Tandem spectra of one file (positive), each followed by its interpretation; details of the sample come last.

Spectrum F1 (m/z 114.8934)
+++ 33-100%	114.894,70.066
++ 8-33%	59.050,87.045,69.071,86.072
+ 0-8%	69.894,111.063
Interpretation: Formula: undetermined. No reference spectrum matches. It comes off at 0.8 min.

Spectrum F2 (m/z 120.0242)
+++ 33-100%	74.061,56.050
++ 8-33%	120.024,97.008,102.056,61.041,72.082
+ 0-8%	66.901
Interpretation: Formula: undetermined. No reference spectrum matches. It comes off at 1.4 min.

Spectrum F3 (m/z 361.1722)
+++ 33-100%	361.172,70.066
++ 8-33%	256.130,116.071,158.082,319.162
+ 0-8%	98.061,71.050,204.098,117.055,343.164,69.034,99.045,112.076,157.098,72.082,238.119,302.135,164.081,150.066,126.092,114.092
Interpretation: C14H25N4O7+; most likely C14H24N4O7 as [M+H]+. No structure assigned. Class: Carboxylic acids and derivatives. It comes off at 1.1 min.
Candidates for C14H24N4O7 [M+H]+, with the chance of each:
20% CC(=O)NC(CCCN=C1NC(=O)C(CC(O)C(O)CO)N1)C(=O)O (in silico)
80% other
Fragment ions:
69.034: C4H5O+
70.066: C4H8N+
71.050: C4H7O+
72.082: C4H10N+
98.061: C5H8NO+
99.045: C5H7O2+
112.076: C6H10NO+
114.092: C6H12NO+
116.071: C5H10NO2+
117.055: C5H9O3+
126.092: C7H12NO+
150.066: C7H8N3O+
157.098: C7H13N2O2+
158.082: C7H12NO3+
204.098: C7H14N3O4+ loss of C7H11NO3
238.119: C11H16N3O3+ loss of C3H9NO4
256.130: C11H18N3O4+ loss of C3H7NO3
302.135: C12H20N3O6+ loss of C2H5NO
319.162: C12H23N4O6+ loss of C2H2O
343.164: C14H23N4O6+ loss of H2O
361.172: precursor

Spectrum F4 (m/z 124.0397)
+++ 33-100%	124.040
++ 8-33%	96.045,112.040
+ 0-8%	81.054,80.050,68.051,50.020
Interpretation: C6H6NO2+; most likely C6H5NO2 as [M+H]+. No structure assigned. It comes off at 1.3 min.
Fragment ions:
68.051: C4H6N+ loss of C2O2
80.050: C5H6N+ loss of CO2
96.045: C5H6NO+ loss of CO
124.040: precursor

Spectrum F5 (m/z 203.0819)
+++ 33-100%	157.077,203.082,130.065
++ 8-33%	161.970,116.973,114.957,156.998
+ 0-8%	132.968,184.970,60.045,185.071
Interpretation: Ion formula C11H11N2O2+; adduct and structure open. A better scan would help confirm this. It comes off at 2.2 min.
Fragment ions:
60.045: C2H6NO+ loss of C9H5NO
130.065: C9H8N+ loss of C2H3NO2
157.077: C10H9N2+ loss of CH2O2
203.082: precursor

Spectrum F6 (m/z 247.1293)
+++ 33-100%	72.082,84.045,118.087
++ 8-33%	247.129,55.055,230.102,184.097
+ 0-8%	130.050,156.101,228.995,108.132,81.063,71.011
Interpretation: Likely gamma-glutamylvaline, CC(C)C(NC(=O)CCC(N)C(=O)O)C(=O)O (C10H18N2O5, [M+H]+). Class: Carboxylic acids and derivatives. It comes off at 3.8 min.
Candidates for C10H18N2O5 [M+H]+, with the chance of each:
71% gamma-glutamylvaline, CC(C)C(NC(=O)CCC(N)C(=O)O)C(=O)O
4% 2-amino-5-[[(1S)-1-carboxybutyl]amino]-5-oxopentanoic acid, CCCC(NC(=O)CCC(N)C(=O)O)C(=O)O
25% other
Fragment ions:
55.055: C4H7+ loss of C6H12N2O5
72.082: C4H10N+ valine immonium
84.045: C4H6NO+ loss of C6H13NO4
118.087: C5H12NO2+ from *NC(C(=O)O)C(C)C
130.050: C5H8NO3+ from *C(=O)CCC(N)C(=O)O
184.097: C9H14NO3+ loss of CH5NO2
247.129: precursor

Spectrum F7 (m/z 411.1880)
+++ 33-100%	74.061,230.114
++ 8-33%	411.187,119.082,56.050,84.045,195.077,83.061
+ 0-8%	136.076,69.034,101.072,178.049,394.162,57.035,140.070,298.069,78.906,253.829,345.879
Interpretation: Tentatively Thr-Gln-Tyr, CC(O)C(N)C(=O)NC(CCC(N)=O)C(=O)NC(Cc1ccc(O)cc1)C(=O)O or a related isomer (C18H26N4O7, [M+H]+). Class: Polypeptides. It comes off at 4.4 min.
Candidates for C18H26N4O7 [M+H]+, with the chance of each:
63% Thr-Gln-Tyr, CC(O)C(N)C(=O)NC(CCC(N)=O)C(=O)NC(Cc1ccc(O)cc1)C(=O)O
37% other
Fragment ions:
56.050: C3H6N+
69.034: C4H5O+
74.061: C3H8NO+
83.061: C4H7N2+
84.045: C4H6NO+
101.072: C4H9N2O+
119.082: C4H11N2O2+
136.076: C8H10NO+
195.077: C9H11N2O3+
230.114: C9H16N3O4+ loss of C9H11NO3
411.187: precursor

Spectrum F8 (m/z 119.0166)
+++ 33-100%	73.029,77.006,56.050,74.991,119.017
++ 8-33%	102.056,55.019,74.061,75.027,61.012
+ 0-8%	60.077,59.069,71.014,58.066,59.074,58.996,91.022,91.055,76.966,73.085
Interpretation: Losses from the precursor: C2H2O to 77.006, CO2 to 75.027. Low-mass fragments fit 73.029 C3H5O2+, 71.014 C3H3O2+, 55.019 C3H3O+. Formula: undetermined. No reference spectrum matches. It comes off at 0.9 min.

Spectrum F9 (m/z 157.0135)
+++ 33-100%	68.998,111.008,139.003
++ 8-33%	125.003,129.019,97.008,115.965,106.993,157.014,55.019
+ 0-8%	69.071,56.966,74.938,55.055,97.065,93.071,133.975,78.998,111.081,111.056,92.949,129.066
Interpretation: C6H5O5+; most likely C6H4O5 as [M+H]+. No structure assigned. It comes off at 1.5 min.
Candidates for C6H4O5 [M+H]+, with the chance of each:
11% 2-hydroxy-6-oxopyran-4-carboxylic acid, O=C(O)c1cc(O)oc(=O)c1
8% 2,5-Furandicarboxylic acid, O=C(O)c1ccc(C(=O)O)o1
6% 4-hydroxy-6-oxopyran-3-carboxylic acid, O=C(O)c1coc(=O)cc1O
5% 4-hydroxy-6-oxopyran-2-carboxylic acid, O=C(O)c1cc(O)cc(=O)o1
70% other
Fragment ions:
55.019: C3H3O+ loss of C3H2O4
68.998: C3HO2+ loss of C3H4O3
111.008: C5H3O3+ loss of CH2O2
129.019: C5H5O4+ loss of CO
157.014: precursor

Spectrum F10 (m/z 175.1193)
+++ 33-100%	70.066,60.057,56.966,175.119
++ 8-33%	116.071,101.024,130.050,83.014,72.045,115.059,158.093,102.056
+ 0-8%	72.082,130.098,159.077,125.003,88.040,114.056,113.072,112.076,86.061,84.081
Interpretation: C6H15N4O2+; most likely C6H14N4O2 as [M+H]+. No structure assigned. Class: Carboxylic acids and derivatives. It comes off at 1.0 min.
Candidates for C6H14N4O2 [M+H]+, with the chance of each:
43% Arginine, NC(N)=NCCCC(N)C(=O)O
57% other
Fragment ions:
70.066: C4H8N+ loss of C2H7N3O2
72.045: C3H6NO+ loss of C3H9N3O
72.082: C4H10N+ loss of C2H5N3O2
83.014: C4H3O2+ loss of C2H12N4
84.081: C5H10N+ loss of CH5N3O2
86.061: C4H8NO+ loss of C2H7N3O
88.040: C3H6NO2+ loss of C3H9N3
102.056: C4H8NO2+ loss of C2H7N3
113.072: C5H9N2O+ loss of CH6N2O
114.056: C5H8NO2+ loss of CH7N3
116.071: C5H10NO2+ loss of CH5N3
130.098: C5H12N3O+ loss of CH3NO
158.093: C6H12N3O2+ loss of NH3
175.119: precursor

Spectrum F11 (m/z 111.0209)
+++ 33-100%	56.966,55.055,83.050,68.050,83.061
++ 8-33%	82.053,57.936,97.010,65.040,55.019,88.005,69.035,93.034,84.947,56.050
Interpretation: Low-mass fragments fit 55.019 C3H3O+. Formula: undetermined. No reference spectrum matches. It comes off at 1.4 min.

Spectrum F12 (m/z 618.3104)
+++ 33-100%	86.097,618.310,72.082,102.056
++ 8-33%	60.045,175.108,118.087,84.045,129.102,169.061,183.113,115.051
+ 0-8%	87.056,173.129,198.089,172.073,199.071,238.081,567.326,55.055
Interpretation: Low-mass fragments fit 172.073 C6H10N3O3+, 169.061 C7H9N2O3+, 118.087 C5H12NO2+, 115.051 C4H7N2O2+, 102.056 C4H8NO2+, 87.056 C3H7N2O+, 86.097 C5H12N+, 84.045 C4H6NO+, 72.082 C4H10N+, 60.045 C2H6NO+. Formula: undetermined. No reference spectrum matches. It comes off at 4.6 min.

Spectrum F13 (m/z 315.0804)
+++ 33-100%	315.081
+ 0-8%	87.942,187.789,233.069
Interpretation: Ion formula C10H16N2NaO8+; adduct and structure open. This ion alone may not settle the call. It comes off at 2.4 min.

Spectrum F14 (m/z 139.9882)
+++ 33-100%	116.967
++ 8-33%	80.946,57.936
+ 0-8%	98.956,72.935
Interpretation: Reads as inorganic or metal-containing ion. It comes off at 4.2 min.

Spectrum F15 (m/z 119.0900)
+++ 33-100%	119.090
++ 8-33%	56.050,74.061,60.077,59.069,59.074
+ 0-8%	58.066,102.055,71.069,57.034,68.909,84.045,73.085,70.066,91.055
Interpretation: Losses from the precursor: C2H4O2 to 59.069. Formula: undetermined. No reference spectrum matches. It comes off at 0.9 min.

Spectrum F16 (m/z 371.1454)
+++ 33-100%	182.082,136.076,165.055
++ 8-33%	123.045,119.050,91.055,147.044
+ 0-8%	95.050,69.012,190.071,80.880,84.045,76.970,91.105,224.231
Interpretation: Tentative formulas, best first: C16H23N2O8+ 0.72; C17H27N2O3S2+ 0.14. If right, neutral C16H22N2O8, [M+H]+. Assuming C16H23N2O8+: assigned ions: 182.082 C9H12NO3+, 165.055 C9H9O3+, 147.044 C9H7O2+, 136.076 C8H10NO+, 123.045 C7H7O2+, 119.050 C8H7O+, 95.050 C6H7O+, 91.055 C7H7+, 84.045 C4H6NO+. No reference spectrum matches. It comes off at 1.4 min.

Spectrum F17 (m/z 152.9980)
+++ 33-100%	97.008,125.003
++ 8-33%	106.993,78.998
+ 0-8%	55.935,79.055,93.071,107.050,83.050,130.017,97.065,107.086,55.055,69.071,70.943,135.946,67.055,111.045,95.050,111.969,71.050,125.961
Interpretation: Reads as metal adduct ion. It comes off at 2.8 min.

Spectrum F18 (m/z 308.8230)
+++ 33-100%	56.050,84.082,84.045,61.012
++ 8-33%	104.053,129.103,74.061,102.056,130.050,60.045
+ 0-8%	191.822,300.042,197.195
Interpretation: Low-mass fragments fit 102.056 C4H8NO2+, 84.082 C5H10N+, 84.045 C4H6NO+, 74.061 C3H8NO+, 60.045 C2H6NO+, 56.050 C3H6N+. Formula: undetermined. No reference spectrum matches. It comes off at 1.3 min.

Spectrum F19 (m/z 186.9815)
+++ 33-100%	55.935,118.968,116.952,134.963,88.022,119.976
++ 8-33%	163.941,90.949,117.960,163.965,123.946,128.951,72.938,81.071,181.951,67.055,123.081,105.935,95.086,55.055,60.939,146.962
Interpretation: Reads as inorganic or metal-containing ion. It comes off at 2.2 min.

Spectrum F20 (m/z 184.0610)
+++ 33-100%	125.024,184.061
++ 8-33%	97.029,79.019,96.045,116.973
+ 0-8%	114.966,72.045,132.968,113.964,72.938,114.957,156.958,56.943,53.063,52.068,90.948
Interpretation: Tentatively 5-(acetamidomethyl)furan-2-carboxylic acid, CC(=O)NCc1ccc(C(=O)O)o1 (C8H9NO4, [M+H]+). Class: Furans. It comes off at 4.5 min.
Candidates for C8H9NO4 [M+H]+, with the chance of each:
64% 5-(acetamidomethyl)furan-2-carboxylic acid, CC(=O)NCc1ccc(C(=O)O)o1
36% other
Fragment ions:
72.045: C3H6NO+ loss of C5H4O3
79.019: C5H3O+ loss of C3H7NO3
96.045: C5H6NO+ loss of C3H4O3
97.029: C5H5O2+ loss of C3H5NO2
125.024: C6H5O3+ loss of C2H5NO
184.061: precursor

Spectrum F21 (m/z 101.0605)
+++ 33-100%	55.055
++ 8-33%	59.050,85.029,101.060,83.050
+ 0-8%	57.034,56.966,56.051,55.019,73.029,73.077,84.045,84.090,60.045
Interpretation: C5H9O2+; most likely C5H8O2 as [M+H]+. No structure assigned. Class: Lactones. It comes off at 3.1 min.
Candidates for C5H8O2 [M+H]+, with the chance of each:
38% 5-valerolactone, O=C1CCCCO1
7% 2(3H)-Furanone, dihydro-3-methyl-, (R)-, CC1CCOC1=O
6% Acetylacetone, CC(=O)CC(C)=O
6% CCC(=O)C(C)=O
5% Gamma-Valerolactone, CC1CCC(=O)O1
38% other
Fragment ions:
55.055: C4H7+ loss of CH2O2
57.034: C3H5O+ loss of C2H4O
59.050: C3H7O+ loss of C2H2O
83.050: C5H7O+ loss of H2O
85.029: C4H5O2+ loss of CH4
101.060: precursor

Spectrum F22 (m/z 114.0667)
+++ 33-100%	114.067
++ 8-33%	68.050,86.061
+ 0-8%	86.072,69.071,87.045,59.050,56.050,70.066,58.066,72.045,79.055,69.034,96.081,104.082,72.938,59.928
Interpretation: Ion formula C4H8N3O+; adduct and structure open. It comes off at 1.0 min.

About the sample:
Organism or sample type: Mus musculus
Mass spectrometer: Q Exactive
Preparation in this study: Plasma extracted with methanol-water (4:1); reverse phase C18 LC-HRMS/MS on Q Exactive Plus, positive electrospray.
Strain: C57Bl/6j
Extract: methanol-water (4:1)
Material: blood plasma
Treatment: antibiotics
Method: C18 positive, Q Exactive Plus
Health: healthy
Project: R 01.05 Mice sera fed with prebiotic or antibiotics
